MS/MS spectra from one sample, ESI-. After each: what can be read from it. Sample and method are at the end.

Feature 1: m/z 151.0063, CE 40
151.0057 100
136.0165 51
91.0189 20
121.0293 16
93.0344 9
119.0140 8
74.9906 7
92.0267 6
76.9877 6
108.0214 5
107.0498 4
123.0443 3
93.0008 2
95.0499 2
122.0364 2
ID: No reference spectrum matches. Formula: undetermined. The spectrum may be mixed. It comes off at 1.6 min.

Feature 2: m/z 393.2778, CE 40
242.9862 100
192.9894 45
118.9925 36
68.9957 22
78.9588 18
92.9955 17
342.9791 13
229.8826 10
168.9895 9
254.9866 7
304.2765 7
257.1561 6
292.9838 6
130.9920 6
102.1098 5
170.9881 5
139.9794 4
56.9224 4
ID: Best ion formula, uncertain: C21H42ClO4-. Another ion of the same compound would help confirm this. The spectrum may be mixed. It comes off at 1.5 min.

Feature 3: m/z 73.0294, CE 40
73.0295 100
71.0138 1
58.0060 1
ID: Ion C3H5O2-, likely [M-H]- of C3H6O2; structure open. It comes off at 1.4 min.

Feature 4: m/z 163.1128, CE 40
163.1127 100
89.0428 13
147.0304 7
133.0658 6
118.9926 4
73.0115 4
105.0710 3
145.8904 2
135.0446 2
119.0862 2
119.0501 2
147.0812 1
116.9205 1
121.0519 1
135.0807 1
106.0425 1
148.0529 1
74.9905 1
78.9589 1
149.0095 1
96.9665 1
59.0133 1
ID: Ion C11H15O-, likely [M-H]- of C11H16O; structure open. The spectrum may be mixed. It comes off at 1.6 min.

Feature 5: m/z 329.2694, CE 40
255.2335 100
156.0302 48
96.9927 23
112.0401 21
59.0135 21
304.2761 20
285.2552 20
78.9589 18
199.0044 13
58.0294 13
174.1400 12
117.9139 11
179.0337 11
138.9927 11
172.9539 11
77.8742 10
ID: Composition C19H37O4-; not identified further. It comes off at 1.5 min.

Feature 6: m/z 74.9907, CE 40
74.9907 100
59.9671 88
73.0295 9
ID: Ion C2H3OS-, likely [M-H]- of C2H4OS; structure open. Estimated probability 0.88. It comes off at 1.6 min.
Structure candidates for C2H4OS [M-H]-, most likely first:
  Thioacetic acid, CC(=O)S 43%
  something else 57%

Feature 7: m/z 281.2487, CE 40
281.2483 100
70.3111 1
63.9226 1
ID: Composition C18H33O2-; not identified further. A better scan would help confirm this. It comes off at 1.5 min.

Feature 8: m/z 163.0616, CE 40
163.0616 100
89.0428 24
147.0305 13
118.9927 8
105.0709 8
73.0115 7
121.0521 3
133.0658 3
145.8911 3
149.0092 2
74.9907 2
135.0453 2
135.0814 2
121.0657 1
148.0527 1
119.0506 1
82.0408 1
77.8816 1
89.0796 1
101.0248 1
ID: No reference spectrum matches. Formula: undetermined. Neutral losses: C2H2O to 121.0521. Small ions: 121.0521 C5H5N4-, 82.0408 C3H4N3-. It comes off at 1.5 min.

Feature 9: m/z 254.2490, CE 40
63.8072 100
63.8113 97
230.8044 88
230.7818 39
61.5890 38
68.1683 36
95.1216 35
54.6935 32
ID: Best ion formula, uncertain: C16H32NO-. A better scan would help confirm this. Some main peaks are unassigned, so the spectrum may be mixed. It comes off at 1.5 min.

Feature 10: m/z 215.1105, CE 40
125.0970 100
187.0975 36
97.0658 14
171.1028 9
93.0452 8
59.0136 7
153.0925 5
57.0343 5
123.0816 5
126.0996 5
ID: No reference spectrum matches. Formula: undetermined. Small ions: 125.0970 C8H13O-, 97.0658 C6H9O-, 59.0136 C2H3O2-. It comes off at 1.6 min.

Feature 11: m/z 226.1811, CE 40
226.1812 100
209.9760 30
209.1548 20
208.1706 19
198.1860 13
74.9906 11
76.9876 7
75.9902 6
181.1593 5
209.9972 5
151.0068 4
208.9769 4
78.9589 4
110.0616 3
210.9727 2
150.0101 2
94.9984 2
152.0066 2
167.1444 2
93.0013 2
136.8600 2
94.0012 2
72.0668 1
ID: Best ion formula, uncertain: C13H24NO2-. The spectrum may be mixed. It comes off at 1.6 min.

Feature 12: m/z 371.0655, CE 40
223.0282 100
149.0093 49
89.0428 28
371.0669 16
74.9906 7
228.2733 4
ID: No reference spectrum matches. Tentative formulas, best first: C13H15N4O7S-, score 0.13. It comes off at 1.4 min.

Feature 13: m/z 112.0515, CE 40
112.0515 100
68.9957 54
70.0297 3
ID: Composition C4H6N3O-; not identified further. It comes off at 1.6 min.

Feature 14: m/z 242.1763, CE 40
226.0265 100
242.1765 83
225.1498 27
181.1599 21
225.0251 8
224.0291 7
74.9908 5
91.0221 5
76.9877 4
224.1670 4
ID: Composition C13H24NO3-; not identified further. A better scan would help confirm this. The spectrum may be mixed. It comes off at 1.5 min.

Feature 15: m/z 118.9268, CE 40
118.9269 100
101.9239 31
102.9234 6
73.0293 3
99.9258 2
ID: Likely inorganic or metal-containing ion. Estimated probability 0.80. The spectrum may be mixed. It comes off at 1.6 min.

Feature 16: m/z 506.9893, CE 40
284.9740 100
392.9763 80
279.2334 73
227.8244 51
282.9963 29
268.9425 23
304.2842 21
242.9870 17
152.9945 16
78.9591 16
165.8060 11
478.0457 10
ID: Likely inorganic or metal-containing ion. Estimated probability 0.65. It comes off at 1.4 min.

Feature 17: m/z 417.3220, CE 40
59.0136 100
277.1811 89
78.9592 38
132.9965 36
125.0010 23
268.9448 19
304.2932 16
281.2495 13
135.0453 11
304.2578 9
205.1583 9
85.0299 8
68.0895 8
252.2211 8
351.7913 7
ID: Best ion formula, uncertain: C23H45O6-. Another ion of the same compound would help confirm this. Some main peaks are unassigned, so the spectrum may be mixed. It comes off at 1.6 min.

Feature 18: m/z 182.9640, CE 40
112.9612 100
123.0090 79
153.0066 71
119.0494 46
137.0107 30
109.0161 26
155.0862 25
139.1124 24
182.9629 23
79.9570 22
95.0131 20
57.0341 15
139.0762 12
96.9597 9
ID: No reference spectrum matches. Formula: undetermined. It comes off at 1.5 min.

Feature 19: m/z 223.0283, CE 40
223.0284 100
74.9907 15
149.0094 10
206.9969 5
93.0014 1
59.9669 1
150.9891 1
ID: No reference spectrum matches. Tentative formulas, best first: C7H11O6S-, score 0.83. If right, neutral C7H12O6S, [M-H]-. Assuming C7H11O6S-: fragment formulas: 206.9969 C6H7O6S-, 149.0094 C4H5O6-, 93.0014 C2H5O2S-, 74.9907 C2H3OS-. It comes off at 1.5 min.

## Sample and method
MS platform: Thermo Q Exactive HF-X Orbitrap
Preparation in this study: Tissue (10 mg) extracted in 80% methanol with heavy-labelled internal standards; HILIC ZIC-pHILIC pH 9; Q Exactive HF-X, positive/negative polarity switching, full MS; pooled QC injected regularly.
Run type: pooled QC
Method: data-dependent MS/MS, negative mode
This injection: chromatography: HILIC; SeQuant ZIC- pHILIC (150 x 2.1mm,5um); material: Brain
Data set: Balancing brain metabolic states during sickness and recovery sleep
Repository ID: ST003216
